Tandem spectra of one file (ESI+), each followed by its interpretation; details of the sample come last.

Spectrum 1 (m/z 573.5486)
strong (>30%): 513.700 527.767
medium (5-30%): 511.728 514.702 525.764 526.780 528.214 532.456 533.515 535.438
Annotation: Reads as inorganic or metal-containing ion. Estimated probability 0.65. RT = 18.9 min

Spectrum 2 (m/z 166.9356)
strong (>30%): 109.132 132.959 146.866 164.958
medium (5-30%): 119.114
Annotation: Reads as inorganic or metal-containing ion. Estimated probability 0.65. RT = 1.4 min

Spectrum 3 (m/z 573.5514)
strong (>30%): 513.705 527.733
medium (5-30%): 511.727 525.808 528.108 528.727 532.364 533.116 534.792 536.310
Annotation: Reads as inorganic or metal-containing ion. Estimated probability 0.65. RT = 18.8 min

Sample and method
Source: Fungi
Acquired on: amaZon X
Preparation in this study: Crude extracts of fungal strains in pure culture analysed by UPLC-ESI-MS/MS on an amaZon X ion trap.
Setting: root endosphere isolate
Material: crude extract of pure fungal culture
Method: UPLC-ESI-MS/MS, amaZon X
Title: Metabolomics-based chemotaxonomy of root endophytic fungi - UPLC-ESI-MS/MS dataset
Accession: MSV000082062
